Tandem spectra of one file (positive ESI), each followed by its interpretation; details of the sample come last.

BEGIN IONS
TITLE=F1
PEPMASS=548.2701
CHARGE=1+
85.0288 8 C4H5O2+
95.0858 10 C7H11+
109.1013 9 C8H13+
119.0856 7 C9H11+
121.1011 11 C9H13+
133.1011 29 C10H13+
147.1167 12 C11H15+
175.1479 83 C13H19+
176.1556 9
177.0392 9 C6H9O6+
185.0809 7 C9H13O4+
193.1586 9 C13H21O+
203.0546 9 C8H11O6+
211.0597 10 C10H11O5+
215.0546 29 C9H11O6+
225.1117 8 C12H17O4+
229.0703 39 C10H13O6+
243.0859 11 C11H15O6+
257.1015 14 C12H17O6+
271.1172 36 C13H19O6+
305.1746 8 C18H25O4+
351.1795 100 C19H27O6+ (loss of C6H15NO6)
END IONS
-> Likely formula C25H38O12 ([M+NH4]+, ion C25H42NO12+). (p = 0.90). Eluted at 4.4 min.

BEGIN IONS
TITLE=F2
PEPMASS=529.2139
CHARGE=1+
52.0544 1
56.0835 1
85.0288 2
127.0387 2
191.0827 3
215.9466 2
216.0766 7 C11H10N3O2+
242.7358 2
307.1284 35 C15H19N2O5+
350.1339 100 C16H20N3O6+ (loss of C6H13NO5)
448.8438 2
512.1865 64 C22H30N3O11+ (loss of NH3)
END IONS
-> Likely formula C22H29N3O11 ([M+NH4]+, ion C22H33N4O11+). (p = 0.89). Eluted at 4.4 min.

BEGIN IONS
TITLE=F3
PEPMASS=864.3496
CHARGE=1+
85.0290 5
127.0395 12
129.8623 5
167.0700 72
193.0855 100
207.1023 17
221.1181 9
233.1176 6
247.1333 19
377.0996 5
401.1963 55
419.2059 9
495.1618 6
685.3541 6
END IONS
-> By mass alone: 127.0395 C6H7O3+, 85.0290 C4H5O2+. Eluted at 4.5 min.

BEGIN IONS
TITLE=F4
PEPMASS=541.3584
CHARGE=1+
80.9235 2
85.0652 28 C5H9O+
95.0856 4
99.0808 6 C6H11O+
109.1011 4 C8H13+
123.1166 10 C9H15+
125.0960 12 C8H13O+
163.1478 6 C12H19+
182.2368 3
203.1790 8 C15H23+
221.1897 10 C15H25O+
239.2000 100 C15H27O2+
257.2104 13 C15H29O3+
289.2515 4
295.2628 7 C19H35O2+
307.2625 12
325.2731 9
343.2833 6 C20H39O4+ (loss of C6H14O7)
379.3045 4
431.8334 3
503.4138 3
533.1976 3
END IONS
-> Ion formula probably C26H53O11+. This scan alone may not settle the call. (p = 0.72). Eluted at 4.5 min.

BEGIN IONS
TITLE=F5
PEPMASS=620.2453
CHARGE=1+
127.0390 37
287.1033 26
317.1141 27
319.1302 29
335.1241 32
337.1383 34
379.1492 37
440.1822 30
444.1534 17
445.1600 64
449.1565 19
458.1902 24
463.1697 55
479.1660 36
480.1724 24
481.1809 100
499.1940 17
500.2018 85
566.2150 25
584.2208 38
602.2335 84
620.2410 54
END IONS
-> Formula candidates: C29H38N3O12+ (95% of fragment height). Neutral losses: H2O to 602.2335, 3 H2O to 566.2150, C6H12O6 to 440.1822. Eluted at 4.5 min.

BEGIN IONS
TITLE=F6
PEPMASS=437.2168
161.0592 2
167.0700 100 C9H11O3+
181.0855 2
193.0857 72 C11H13O3+
203.1062 1
207.1012 16 C12H15O3+
211.0964 1
215.1062 3
221.1166 4 C13H17O3+
233.1165 1
247.1324 10 C15H19O3+ (loss of C8H14O5)
401.1952 10 C23H29O6+ (loss of 2 H2O)
END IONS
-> Tentatively 1,7-bis(4-hydroxy-3,5-dimethoxyphenyl)heptane-3,5-diol, COc1cc(CCC(O)CC(O)CCc2cc(OC)c(O)c(OC)c2)cc(OC)c1O (C23H32O8, [M+H]+). Likely class: Diarylheptanoids. (p = 0.52). Eluted at 4.6 min.
Candidates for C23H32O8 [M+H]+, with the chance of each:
- 1,7-bis(4-hydroxy-3,5-dimethoxyphenyl)heptane-3,5-diol, COc1cc(CCC(O)CC(O)CCc2cc(OC)c(O)c(OC)c2)cc(OC)c1O: 52%
- none of these: 48%

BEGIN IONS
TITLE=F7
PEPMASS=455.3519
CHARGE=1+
69.0704 15 C5H9+
95.0859 17 C7H11+
109.1011 15 C8H13+
119.0855 10 C9H11+
121.1014 13 C9H13+
135.1167 18 C10H15+
147.1168 13 C11H15+
159.1167 9 C12H15+
173.1324 9 C13H17+
187.1478 12 C14H19+
189.1639 12 C14H21+
213.1636 9 C16H21+
215.1797 9 C16H23+
267.2101 9 C20H27+ (loss of C10H20O3)
275.1605 9
295.2420 16 C22H31+ (loss of C8H16O3)
297.2578 13 C22H33+ (loss of C8H14O3)
307.1208 15
323.2726 12 C24H35+ (loss of C6H12O3)
409.1529 100
437.3403 11 C30H45O2+ (loss of H2O)
455.3516 75 precursor
END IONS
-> The ion is C30H47O3+. (p = 0.98). Eluted at 4.6 min.

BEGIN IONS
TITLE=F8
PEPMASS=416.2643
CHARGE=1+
57.0127 5
133.1012 95 C10H13+
137.0961 31 C9H13O+
139.0189 6
149.1322 10 C11H17+
191.1427 100 C13H19O+
209.1532 51 C13H21O2+
216.1730 5
302.0898 5
END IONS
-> Likely formula C21H34O7 ([M+NH4]+, ion C21H38NO7+). (p = 0.73). Eluted at 4.6 min.

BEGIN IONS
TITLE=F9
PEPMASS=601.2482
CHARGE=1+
69.0342 6 C4H5O+
85.0289 11 C4H5O2+
95.0859 10 C7H11+
97.0288 7 C5H5O2+
109.0288 19 C6H5O2+
109.0649 47 C7H9O+
109.1014 15 C8H13+
121.1015 9 C9H13+
127.0389 37 C6H7O3+
133.1011 16 C10H13+
135.0802 27 C9H11O+
145.0494 9 C6H9O4+
147.1163 6 C11H15+
149.1320 8 C11H17+
151.1118 15 C10H15O+
163.1481 6 C12H19+
173.1328 19 C13H17+
191.1427 100 C13H19O+
209.1533 77 C13H21O2+
213.0391 9 C9H9O6+
231.0493 8 C9H11O7+
339.0691 6
END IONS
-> Likely formula C28H40O14 ([M+H]+, ion C28H41O14+). (p = 0.85). Eluted at 4.7 min.

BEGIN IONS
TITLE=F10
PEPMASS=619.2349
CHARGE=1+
85.0288 6 C4H5O2+
97.0293 7 C5H5O2+
109.0286 12 C6H5O2+
109.0650 21 C7H9O+
121.1017 5 C9H13+
127.0391 17 C6H7O3+
133.1007 7 C10H13+
135.0801 10 C9H11O+
151.1117 6 C10H15O+
153.8112 5
173.1319 9 C13H17+
191.1425 55 C13H19O+
209.1528 33 C13H21O2+
225.2037 5
231.0505 6 C9H11O7+
236.1480 6
261.8502 5
457.1806 37
619.2348 100 precursor
END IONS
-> Ion formula probably C29H40NaO13+. This scan alone may not settle the call. (p = 0.84). Eluted at 4.7 min.

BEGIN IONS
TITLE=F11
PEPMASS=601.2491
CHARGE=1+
85.0291 7 C4H5O2+
95.0860 7 C7H11+
97.0287 9 C5H5O2+
107.0859 8 C8H11+
109.0290 18 C6H5O2+
109.0651 45 C7H9O+
109.1018 14 C8H13+
121.1016 7 C9H13+
127.0391 28 C6H7O3+
133.1016 17 C10H13+
135.0808 18 C9H11O+
137.0960 6 C9H13O+
145.0496 10 C6H9O4+
147.1174 6 C11H15+
149.1331 10 C11H17+
151.1114 27 C10H15O+
163.1485 9 C12H19+
173.1330 18 C13H17+
191.1428 100 C13H19O+
209.1534 78 C13H21O2+
231.0503 7 C9H11O7+
375.0942 7 C15H19O11+
END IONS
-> Likely formula C28H40O14 ([M+H]+, ion C28H41O14+). (p = 0.85). Eluted at 4.7 min.

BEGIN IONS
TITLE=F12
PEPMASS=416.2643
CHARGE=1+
83.0497 3
95.0858 5 C7H11+
107.0859 4
109.1016 5 C8H13+
121.1011 3
125.0963 3
133.1007 3
135.0807 3
139.1119 3
147.0439 3
147.1168 4
149.0959 3
149.1323 6 C11H17+
151.1115 17 C10H15O+
153.0912 2
163.1479 9 C12H19+
167.0699 2
173.1322 6 C13H17+
181.0499 3
191.1427 59 C13H19O+
194.0890 2
209.1533 100 C13H21O2+
END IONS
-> Likely formula C21H34O7 ([M+NH4]+, ion C21H38NO7+). (p = 0.86). Eluted at 4.7 min.

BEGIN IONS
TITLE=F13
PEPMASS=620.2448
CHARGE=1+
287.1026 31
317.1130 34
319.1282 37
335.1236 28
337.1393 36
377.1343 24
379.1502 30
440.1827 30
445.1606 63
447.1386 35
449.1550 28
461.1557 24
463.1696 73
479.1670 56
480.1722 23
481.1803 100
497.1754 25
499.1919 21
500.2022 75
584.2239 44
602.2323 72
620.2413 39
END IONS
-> Formula candidates: C29H38N3O12+ (100% of fragment height). Neutral losses: 2 H2O to 584.2239, C6H12O6 to 440.1827. Eluted at 4.7 min.

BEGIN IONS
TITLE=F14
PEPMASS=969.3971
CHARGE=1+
166.0863 73 C9H12NO2+
285.1230 24 C16H17N2O3+
451.2119 21
469.1608 21
471.1755 34
503.2030 22
592.2272 28
618.2460 31 C33H36N3O9+
635.2464 72
636.2534 100
653.2530 27
667.2700 87
668.2770 34 C28H46NO17+
685.2836 57
753.3078 41
757.3053 63
789.3312 73
797.3000 54
798.3008 20
815.3098 38 C41H51O17+ (loss of C6H10N4O)
829.3261 32 C42H53O17+ (loss of C5H8N4O)
847.3340 46 C44H51N2O15+ (loss of C3H10N2O3)
END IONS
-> Likely formula C47H60N4O18 ([M+H]+, ion C47H61N4O18+). This scan alone may not settle the call. (p = 0.73). Eluted at 4.8 min.

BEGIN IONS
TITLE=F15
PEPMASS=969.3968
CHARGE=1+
166.0858 40 C9H12NO2+
327.1333 21 C18H19N2O4+
453.1642 28
460.1859 23 C26H26N3O5+
471.1749 32
474.2005 24
480.2127 22 C26H30N3O6+
492.2116 41
522.2224 23
586.2164 24
588.2339 31 C32H34N3O8+
592.2250 24 C25H38NO15+
594.2441 42 C31H36N3O9+
600.2313 36 C27H38NO14+
604.2256 26 C26H38NO15+
606.2446 29 C32H36N3O9+
618.2427 42
624.2535 88
636.2547 100 C33H38N3O10+
654.2632 36 C27H44NO17+
667.2731 23
789.3320 41
END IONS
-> Likely formula C47H60N4O18 ([M+H]+, ion C47H61N4O18+). (p = 0.77). Eluted at 4.8 min.

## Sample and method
Source: Alpinia officinarum
Instrument: Orbitrap Fusion
Sample: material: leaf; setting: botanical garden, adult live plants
Project: UM Matthaei botanical garden & Herbarium
Tags: Plant peptides
